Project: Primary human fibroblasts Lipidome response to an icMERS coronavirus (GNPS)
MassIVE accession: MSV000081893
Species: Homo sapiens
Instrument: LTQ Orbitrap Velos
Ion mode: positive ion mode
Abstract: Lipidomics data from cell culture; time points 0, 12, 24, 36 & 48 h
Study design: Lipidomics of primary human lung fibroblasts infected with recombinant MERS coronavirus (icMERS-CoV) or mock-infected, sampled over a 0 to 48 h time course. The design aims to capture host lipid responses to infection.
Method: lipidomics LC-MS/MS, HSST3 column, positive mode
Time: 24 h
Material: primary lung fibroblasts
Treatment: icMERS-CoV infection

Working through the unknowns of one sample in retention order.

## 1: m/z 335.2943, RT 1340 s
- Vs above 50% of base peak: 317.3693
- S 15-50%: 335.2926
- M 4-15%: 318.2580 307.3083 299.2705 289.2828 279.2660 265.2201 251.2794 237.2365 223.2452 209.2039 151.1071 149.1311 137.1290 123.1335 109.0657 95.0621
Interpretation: Tentative composition C22H39O2+. A better scan would help confirm this. Much of the strong signal is not assigned to this ion.

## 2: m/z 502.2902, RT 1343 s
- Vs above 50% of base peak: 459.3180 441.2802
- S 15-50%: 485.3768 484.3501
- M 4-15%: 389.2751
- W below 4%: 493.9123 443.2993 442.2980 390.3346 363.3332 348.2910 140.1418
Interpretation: Ion formula C23H46NNaO7P+; adduct and structure open. A better scan would help confirm this.

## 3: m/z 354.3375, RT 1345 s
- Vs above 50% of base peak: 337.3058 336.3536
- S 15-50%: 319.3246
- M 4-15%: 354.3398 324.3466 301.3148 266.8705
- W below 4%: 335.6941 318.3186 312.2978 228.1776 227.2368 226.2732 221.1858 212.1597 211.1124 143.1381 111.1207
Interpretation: Tentative composition C22H44NO2+.

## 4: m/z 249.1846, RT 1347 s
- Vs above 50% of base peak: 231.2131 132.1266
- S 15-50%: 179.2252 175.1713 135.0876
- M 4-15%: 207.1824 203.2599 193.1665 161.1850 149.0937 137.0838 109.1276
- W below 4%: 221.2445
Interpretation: Ion formula C16H25O2+; adduct and structure open. A better scan would help confirm this. Much of the strong signal is not assigned to this ion.

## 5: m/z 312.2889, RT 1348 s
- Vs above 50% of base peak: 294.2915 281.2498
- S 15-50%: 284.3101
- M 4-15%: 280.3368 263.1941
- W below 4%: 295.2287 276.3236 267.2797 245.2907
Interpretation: Ion formula C19H38NO2+; adduct and structure open. Much of the strong signal is not assigned to this ion.

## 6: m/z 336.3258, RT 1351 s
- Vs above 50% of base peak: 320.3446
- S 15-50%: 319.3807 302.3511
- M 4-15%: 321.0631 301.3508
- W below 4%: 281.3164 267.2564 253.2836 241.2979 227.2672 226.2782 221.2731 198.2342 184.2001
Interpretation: Ion formula C22H42NO+; adduct and structure open. A better scan would help confirm this. Much of the strong signal is not assigned to this ion.

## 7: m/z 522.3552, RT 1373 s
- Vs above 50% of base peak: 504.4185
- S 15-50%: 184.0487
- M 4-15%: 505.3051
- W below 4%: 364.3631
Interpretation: Ion formula C26H53NO7P+; adduct and structure open. A better scan would help confirm this. Much of the strong signal is not assigned to this ion.

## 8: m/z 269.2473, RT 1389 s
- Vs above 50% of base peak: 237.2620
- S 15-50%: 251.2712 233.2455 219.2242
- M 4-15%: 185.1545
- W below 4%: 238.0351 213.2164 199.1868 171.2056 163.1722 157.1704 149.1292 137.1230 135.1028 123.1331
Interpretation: Ion formula C17H33O2+; adduct and structure open. A better scan would help confirm this. Much of the strong signal is not assigned to this ion.

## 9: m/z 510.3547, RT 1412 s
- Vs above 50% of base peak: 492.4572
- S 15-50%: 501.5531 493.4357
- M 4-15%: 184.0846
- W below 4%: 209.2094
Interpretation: Tentative composition C25H53NO7P+. Much of the strong signal is not assigned to this ion.

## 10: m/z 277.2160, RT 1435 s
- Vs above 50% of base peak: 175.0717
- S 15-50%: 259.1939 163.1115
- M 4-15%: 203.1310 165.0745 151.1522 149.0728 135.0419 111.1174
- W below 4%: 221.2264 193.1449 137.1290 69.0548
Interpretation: Ion formula C18H29O2+; adduct and structure open. A better scan would help confirm this. Much of the strong signal is not assigned to this ion.

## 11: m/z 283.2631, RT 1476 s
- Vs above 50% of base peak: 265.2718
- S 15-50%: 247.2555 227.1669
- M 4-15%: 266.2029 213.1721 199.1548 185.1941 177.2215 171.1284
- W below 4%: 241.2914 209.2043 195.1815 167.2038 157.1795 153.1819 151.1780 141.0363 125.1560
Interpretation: Ion formula C18H35O2+; adduct and structure open. A better scan would help confirm this. Much of the strong signal is not assigned to this ion.

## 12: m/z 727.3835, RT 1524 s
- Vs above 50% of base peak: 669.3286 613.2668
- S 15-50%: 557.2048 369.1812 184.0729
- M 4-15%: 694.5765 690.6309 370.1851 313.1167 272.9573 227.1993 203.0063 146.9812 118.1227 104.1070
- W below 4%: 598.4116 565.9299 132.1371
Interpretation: Low-mass fragments fit 118.1227 C6H16NO+, 104.1070 C5H14NO+.

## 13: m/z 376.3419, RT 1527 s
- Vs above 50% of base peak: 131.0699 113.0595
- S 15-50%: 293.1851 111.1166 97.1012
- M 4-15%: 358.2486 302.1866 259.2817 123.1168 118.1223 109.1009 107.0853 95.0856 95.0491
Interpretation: Tentative composition C21H46NO4+. (p = 0.66).
Peaks: 95.0491 C6H7O+ | 95.0856 C7H11+ | 97.1012 C7H13+ | 107.0853 C8H11+ | 109.1009 C8H13+ | 111.1166 C8H15+ | 113.0595 C6H9O2+ | 123.1168 C9H15+ | 131.0699 C6H11O3+
Candidates for C21H42O4 [M+NH4]+, with the chance of each: 32% 2-methyl-6-[(2R)-pentadecan-2-yl]oxyoxane-3,5-diol, CCCCCCCCCCCCCC(C)OC1OC(C)C(O)CC1O | 68% none of these

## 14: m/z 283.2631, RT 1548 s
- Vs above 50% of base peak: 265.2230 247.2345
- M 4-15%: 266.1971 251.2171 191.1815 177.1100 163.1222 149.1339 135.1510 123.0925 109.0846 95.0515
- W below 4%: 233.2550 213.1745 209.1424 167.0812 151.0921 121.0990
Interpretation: Ion formula C18H35O2+; adduct and structure open. A better scan would help confirm this. Much of the strong signal is not assigned to this ion.

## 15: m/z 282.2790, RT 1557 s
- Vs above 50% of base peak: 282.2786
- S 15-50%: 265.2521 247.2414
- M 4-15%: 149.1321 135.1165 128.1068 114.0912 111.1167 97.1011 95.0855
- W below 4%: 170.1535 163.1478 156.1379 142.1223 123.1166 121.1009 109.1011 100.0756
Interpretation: A weak lead: FA 18:1 amide, C18H35NO, [M+H]+. (p = 0.61).
Peaks: 95.0855 C7H11+ | 97.1011 C7H13+ | 100.0756 C5H10NO+ | 109.1011 C8H13+ | 111.1167 C8H15+ | 114.0912 C6H12NO+ | 121.1009 C9H13+ | 123.1166 C9H15+ | 128.1068 C7H14NO+ | 135.1165 C10H15+ | 142.1223 C8H16NO+ | 149.1321 C11H17+ | 156.1379 C9H18NO+ | 170.1535 C10H20NO+ | 247.2414 C18H31+ (H2O + NH3 lost) | 265.2521 C18H33O+ (NH3 lost) | 282.2786 precursor

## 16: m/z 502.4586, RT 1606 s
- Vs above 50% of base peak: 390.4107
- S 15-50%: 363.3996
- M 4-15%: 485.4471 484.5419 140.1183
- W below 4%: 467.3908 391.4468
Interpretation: Formula candidates: C33H60NO2+ 0.68. If right, neutral C33H59NO2, [M+H]+. Under C33H60NO2+: main product ions: 390.4107 C27H52N+, 363.3996 C26H51+.

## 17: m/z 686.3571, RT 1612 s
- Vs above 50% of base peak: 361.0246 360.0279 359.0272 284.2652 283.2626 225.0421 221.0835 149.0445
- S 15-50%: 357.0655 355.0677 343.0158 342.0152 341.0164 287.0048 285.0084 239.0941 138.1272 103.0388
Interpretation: Low-mass fragments fit 138.1272 C9H16N+, 103.0388 C4H7O3+.

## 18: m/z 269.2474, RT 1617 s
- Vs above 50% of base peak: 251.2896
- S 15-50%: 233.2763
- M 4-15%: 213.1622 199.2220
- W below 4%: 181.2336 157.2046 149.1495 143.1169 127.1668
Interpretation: Tentative composition C17H33O2+. This ion alone may not settle the call. Much of the strong signal is not assigned to this ion.

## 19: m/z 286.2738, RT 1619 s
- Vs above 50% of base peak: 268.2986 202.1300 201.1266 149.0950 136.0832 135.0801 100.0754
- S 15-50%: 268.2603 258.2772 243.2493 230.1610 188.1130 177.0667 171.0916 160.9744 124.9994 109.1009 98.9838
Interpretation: C17H36NO2+; most likely C17H35NO2 as [M+H]+. No structure assigned.

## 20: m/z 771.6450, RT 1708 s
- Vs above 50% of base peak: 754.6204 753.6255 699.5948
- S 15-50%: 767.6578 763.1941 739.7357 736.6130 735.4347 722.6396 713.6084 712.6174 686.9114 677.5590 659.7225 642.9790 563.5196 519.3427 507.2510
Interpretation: Neutral losses: NH3 to 754.6204, H2O + NH3 to 736.6130.

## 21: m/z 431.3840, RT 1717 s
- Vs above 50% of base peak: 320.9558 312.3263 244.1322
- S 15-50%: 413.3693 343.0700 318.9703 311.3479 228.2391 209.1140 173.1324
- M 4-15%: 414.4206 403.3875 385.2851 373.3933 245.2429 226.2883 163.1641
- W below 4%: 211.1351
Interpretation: Neutral losses: CO to 403.3875. Low-mass fragments fit 173.1324 C13H17+.

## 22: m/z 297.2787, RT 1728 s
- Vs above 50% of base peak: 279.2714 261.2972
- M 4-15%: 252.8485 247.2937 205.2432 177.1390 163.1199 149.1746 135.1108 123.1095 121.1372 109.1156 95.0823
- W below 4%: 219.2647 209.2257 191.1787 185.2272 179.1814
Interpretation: C19H37O2+; most likely C19H36O2 as [M+H]+. No structure assigned.

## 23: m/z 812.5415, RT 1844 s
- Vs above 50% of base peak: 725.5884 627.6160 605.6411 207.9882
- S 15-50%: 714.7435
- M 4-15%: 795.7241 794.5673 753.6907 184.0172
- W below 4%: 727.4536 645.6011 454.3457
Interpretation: Tentative composition C44H79NO10P+. Much of the strong signal is not assigned to this ion.

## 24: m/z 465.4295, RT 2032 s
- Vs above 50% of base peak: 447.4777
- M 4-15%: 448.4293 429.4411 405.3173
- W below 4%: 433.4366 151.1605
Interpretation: Ion formula C30H57O3+; adduct and structure open. A better scan would help confirm this. Much of the strong signal is not assigned to this ion.

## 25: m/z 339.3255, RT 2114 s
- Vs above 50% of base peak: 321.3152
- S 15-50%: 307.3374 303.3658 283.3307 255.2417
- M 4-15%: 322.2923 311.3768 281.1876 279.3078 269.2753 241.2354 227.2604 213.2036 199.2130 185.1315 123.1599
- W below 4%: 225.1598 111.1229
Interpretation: A weak lead: FA 22:1, C22H42O2, [M+H]+.
